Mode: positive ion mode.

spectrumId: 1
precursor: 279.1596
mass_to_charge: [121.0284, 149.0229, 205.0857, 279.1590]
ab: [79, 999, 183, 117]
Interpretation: [M+H]+ of C16H22O4; a weak lead is Dibutyl phthalate, CCCCOC(=O)c1ccccc1C(=O)OCCCC or something close to it. Class: Benzene and substituted derivatives. RT 200 s.
Peak assignments: m/z 279.1590 precursor; m/z 205.0857 C12H13O3+ (loss of C4H10O); m/z 149.0229 C8H5O3+; m/z 121.0284 C7H5O2+
Chance of each structure for C16H22O4 [M+H]+: Octyl hydrogen phthalate, CCCCCCCCOC(=O)c1ccccc1C(=O)O (30%); Dibutyl phthalate, CCCCOC(=O)c1ccccc1C(=O)OCCCC (13%); Diisobutyl phthalate, CC(C)COC(=O)c1ccccc1C(=O)OCC(C)C (5%); Butyl isobutyl phthalate, CCCCOC(=O)c1ccccc1C(=O)OCC(C)C (3%); none of these (49%)

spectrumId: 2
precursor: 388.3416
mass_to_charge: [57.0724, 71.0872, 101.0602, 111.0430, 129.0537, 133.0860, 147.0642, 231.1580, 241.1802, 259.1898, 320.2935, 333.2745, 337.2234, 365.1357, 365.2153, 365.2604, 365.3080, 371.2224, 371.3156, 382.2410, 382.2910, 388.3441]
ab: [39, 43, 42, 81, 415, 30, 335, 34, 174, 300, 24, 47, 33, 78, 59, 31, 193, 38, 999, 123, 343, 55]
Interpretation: Likely Di(2-ethylhexyl) adipate, CCCCC(CC)COC(=O)CCCCC(=O)OCC(CC)CCCC or a close isomer (C22H42O4, [M+NH4]+). Class: Fatty Acyls. RT 209 s.
Peak assignments: m/z 388.3441 precursor; m/z 371.3156 C22H43O4+ (loss of NH3); m/z 259.1898 C14H27O4+; m/z 147.0642 C6H11O4+; m/z 129.0537 C6H9O3+; m/z 111.0430 C6H7O2+; m/z 101.0602 C5H9O2+
Chance of each structure for C22H42O4 [M+NH4]+: Di(2-ethylhexyl) adipate, CCCCC(CC)COC(=O)CCCCC(=O)OCC(CC)CCCC (40%); Dioctyl adipate, CCCCCCCCOC(=O)CCCCC(=O)OCCCCCCCC (7%); none of these (53%)

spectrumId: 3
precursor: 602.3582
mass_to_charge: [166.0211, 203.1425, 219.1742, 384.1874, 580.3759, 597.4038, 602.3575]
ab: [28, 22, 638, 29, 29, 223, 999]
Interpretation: [M+Na]+ of C34H49N3O5, probably Cn1c(=O)n(Cc2cc(C(C)(C)C)c(O)c(C(C)(C)C)c2)c(=O)n(Cc2cc(C(C)(C)C)c(O)c(C(C)(C)C)c2)c1=O. Class: Benzene and substituted derivatives. RT 190 s.
Peak assignments: m/z 602.3575 precursor; m/z 384.1874 C19H27N3NaO4+; m/z 219.1742 C15H23O+; m/z 166.0211 C4H5N3NaO3+
Chance of each structure for C34H49N3O5 [M+Na]+: Cn1c(=O)n(Cc2cc(C(C)(C)C)c(O)c(C(C)(C)C)c2)c(=O)n(Cc2cc(C(C)(C)C)c(O)c(C(C)(C)C)c2)c1=O (77%); none of these (23%)

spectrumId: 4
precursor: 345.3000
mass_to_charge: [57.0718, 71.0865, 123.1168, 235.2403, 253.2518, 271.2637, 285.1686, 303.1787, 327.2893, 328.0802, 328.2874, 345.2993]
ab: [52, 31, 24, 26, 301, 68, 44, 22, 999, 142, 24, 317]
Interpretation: Tentatively the lipid MG 17:0 (C20H40O4, [M+H]+). RT 195 s.
Peak assignments: m/z 345.2993 precursor; m/z 327.2893 C20H39O3+ (loss of H2O); m/z 271.2637 C17H35O2+ (loss of C3H6O2); m/z 253.2518 C17H33O+ (loss of C3H8O3)

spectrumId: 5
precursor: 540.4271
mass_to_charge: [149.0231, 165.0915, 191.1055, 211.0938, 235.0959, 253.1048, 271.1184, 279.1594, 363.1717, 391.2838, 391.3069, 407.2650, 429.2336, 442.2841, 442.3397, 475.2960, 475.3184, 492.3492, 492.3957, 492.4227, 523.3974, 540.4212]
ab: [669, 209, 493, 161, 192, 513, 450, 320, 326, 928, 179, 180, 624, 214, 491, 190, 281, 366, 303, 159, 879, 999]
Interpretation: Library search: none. No formula scored well. Losses from the precursor: NH3 to 523.3974, CH4S to 492.4227. RT 206 s.

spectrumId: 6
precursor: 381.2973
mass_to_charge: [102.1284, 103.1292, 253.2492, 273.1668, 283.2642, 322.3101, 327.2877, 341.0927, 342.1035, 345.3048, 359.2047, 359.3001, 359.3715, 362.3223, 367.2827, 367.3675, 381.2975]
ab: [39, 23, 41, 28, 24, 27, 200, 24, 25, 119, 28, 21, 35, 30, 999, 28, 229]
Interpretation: Ion formula probably C21H42NaO4+. This ion alone may not settle the call. RT 183 s.
Peak assignments: m/z 381.2975 precursor; m/z 367.2827 C20H40NaO4+ (loss of CH2); m/z 327.2877 C20H39O3+ (loss of CH3NaO)

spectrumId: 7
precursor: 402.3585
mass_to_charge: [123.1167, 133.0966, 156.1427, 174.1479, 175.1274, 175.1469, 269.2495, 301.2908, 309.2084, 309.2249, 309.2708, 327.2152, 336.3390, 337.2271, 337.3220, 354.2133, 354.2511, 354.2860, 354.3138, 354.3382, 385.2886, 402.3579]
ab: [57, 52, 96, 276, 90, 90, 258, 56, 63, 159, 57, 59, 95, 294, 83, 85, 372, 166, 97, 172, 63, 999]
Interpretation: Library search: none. No formula scored well. Small ions: 133.0966 C5H13N2O2+, 123.1167 C9H15+. RT 187 s.

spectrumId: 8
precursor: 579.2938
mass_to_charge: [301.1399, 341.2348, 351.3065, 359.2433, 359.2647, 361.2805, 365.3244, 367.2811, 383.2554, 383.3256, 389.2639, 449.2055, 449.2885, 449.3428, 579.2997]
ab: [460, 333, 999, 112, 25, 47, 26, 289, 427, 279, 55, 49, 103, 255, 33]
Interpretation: Ion formula probably C32H44NaO8+. A better scan would help confirm this. RT 190 s.
Peak assignments: m/z 389.2639 C22H38NaO4+; m/z 359.2433 C19H35O6+; m/z 351.3065 C26H39+; m/z 301.1399 C16H22NaO4+
Chance of each structure for C16H22O4 [2M+Na]+: MEHP, CCCCC(CC)COC(=O)c1ccccc1C(=O)O (26%); Dibutyl phthalate, CCCCOC(=O)c1ccccc1C(=O)OCCCC (15%); Octyl hydrogen phthalate, CCCCCCCCOC(=O)c1ccccc1C(=O)O (12%); Diisobutyl phthalate, CC(C)COC(=O)c1ccccc1C(=O)OCC(C)C (4%); none of these (43%)

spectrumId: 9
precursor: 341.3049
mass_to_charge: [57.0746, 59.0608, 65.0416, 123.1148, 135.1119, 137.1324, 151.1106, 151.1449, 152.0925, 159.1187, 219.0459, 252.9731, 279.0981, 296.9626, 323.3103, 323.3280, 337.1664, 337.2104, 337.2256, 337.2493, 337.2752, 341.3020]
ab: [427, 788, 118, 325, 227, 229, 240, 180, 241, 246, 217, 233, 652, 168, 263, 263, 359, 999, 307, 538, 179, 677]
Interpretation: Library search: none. No formula scored well. Small ions: 137.1324 C10H17+, 135.1119 C5H15N2O2+, 59.0608 C2H7N2+. RT 210 s.

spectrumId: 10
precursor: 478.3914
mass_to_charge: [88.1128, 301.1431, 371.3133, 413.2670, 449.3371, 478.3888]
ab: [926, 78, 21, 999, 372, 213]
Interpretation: Ion formula probably C29H52NO4+. A better scan would help confirm this. Some main peaks are unassigned, so the spectrum may be mixed. RT 201 s.

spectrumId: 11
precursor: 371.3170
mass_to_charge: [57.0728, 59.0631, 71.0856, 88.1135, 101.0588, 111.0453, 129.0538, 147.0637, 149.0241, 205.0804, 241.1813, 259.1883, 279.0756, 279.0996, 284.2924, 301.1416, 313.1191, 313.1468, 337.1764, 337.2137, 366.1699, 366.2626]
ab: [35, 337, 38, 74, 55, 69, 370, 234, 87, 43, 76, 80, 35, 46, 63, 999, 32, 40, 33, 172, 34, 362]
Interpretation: Ion formula probably C22H43O4+. This ion alone may not settle the call. Some main peaks are unassigned, so the spectrum may be mixed. RT 201 s.

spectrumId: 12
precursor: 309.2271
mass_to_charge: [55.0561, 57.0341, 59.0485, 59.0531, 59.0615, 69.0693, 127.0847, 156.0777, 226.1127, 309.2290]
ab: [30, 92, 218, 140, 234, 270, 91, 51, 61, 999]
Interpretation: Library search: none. No formula scored well. Small ions: 69.0693 C5H9+, 59.0485 C3H7O+, 57.0341 C3H5O+. RT 187 s.

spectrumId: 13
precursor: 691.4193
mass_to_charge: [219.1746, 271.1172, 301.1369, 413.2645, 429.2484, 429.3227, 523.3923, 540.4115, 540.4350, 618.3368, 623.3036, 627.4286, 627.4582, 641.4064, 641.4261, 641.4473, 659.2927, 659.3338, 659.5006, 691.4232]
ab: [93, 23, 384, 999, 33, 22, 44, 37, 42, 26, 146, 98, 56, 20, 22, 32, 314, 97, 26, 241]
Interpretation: Likely formula C40H60O8 ([M+Na]+, ion C40H60NaO8+). A better scan would help confirm this. RT 207 s.
Peak assignments: m/z 691.4232 precursor; m/z 627.4286 C38H59O7+ (loss of C2HNaO); m/z 413.2645 C24H38NaO4+; m/z 219.1746 C15H23O+
Chance of each structure for C40H60O8 [M+Na]+: CCC(C)C(=O)c1c(O)c(CC=C(C)C)c(O)c(C(CCCCC(C)C)c2c(O)c(CC=C(C)C)c(O)c(C(O)C(C)CC)c2O)c1O (in silico) (10%); none of these (90%)

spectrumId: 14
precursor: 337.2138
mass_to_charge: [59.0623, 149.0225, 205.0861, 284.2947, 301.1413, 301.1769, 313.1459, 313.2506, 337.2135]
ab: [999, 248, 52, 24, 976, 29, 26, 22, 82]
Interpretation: Likely metal adduct ion. RT 200 s.

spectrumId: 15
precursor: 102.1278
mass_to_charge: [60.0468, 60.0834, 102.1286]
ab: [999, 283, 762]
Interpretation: Ion formula probably C6H16N+. Some main peaks are unassigned, so the spectrum may be mixed. RT 200 s.

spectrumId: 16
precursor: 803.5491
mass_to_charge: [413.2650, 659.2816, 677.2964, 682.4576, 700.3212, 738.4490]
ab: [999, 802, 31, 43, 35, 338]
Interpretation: Ion formula probably C48H76NaO8+. A better scan would help confirm this. RT 205 s.

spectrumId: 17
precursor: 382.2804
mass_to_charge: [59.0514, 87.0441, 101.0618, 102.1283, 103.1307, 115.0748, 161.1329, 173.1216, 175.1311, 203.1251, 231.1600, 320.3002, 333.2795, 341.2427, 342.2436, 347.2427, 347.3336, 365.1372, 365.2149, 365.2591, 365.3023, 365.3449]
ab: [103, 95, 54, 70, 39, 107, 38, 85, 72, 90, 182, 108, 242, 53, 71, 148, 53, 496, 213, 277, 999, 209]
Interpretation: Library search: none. No formula scored well. Losses from the precursor: H2O + NH3 to 347.2427. Small ions: 102.1283 C6H16N+, 87.0441 C4H7O2+. RT 208 s.

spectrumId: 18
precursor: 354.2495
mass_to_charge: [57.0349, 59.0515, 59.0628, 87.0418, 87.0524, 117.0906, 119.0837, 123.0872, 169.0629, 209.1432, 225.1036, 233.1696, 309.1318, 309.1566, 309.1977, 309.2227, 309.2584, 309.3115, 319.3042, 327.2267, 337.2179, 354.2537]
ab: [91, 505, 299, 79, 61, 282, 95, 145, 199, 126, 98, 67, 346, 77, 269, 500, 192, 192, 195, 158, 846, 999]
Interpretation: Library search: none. No formula scored well. RT 187 s.

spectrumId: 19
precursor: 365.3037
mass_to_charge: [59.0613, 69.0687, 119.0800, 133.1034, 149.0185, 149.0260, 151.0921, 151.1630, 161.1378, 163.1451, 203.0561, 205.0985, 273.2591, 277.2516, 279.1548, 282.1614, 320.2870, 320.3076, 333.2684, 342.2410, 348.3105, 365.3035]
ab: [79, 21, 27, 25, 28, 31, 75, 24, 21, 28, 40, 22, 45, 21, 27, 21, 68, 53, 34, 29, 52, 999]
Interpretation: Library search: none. No formula scored well. Small ions: 69.0687 C5H9+, 59.0613 C2H7N2+. RT 208 s.

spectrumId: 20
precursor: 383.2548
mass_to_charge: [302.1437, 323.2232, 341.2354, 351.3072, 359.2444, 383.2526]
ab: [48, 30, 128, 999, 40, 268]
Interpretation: Ion formula probably C20H40KO4+. This ion alone may not settle the call. Some main peaks are unassigned, so the spectrum may be mixed. RT 190 s.

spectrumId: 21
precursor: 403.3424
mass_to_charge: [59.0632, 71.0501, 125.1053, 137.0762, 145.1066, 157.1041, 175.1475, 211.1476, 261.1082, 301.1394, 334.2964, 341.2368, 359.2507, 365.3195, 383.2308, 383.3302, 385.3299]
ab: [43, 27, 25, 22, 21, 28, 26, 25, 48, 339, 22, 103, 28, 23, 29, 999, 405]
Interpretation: Ion formula C23H47O5+; adduct and structure open. A better scan would help confirm this. Some main peaks are unassigned, so the spectrum may be mixed. RT 203 s.

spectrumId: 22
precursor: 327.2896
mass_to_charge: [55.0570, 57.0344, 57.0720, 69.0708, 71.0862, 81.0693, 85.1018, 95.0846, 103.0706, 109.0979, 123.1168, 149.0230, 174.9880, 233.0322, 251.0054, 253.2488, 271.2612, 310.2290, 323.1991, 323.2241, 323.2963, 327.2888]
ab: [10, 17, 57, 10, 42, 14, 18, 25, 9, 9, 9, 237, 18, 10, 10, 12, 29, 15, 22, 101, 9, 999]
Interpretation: Ion formula probably C20H39O3+. RT 192 s.

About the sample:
Organism or sample type: Mus musculus
Material: retinal tissue
Sex: male
Method: QTOF positive mode
Time: 1 year old
Project: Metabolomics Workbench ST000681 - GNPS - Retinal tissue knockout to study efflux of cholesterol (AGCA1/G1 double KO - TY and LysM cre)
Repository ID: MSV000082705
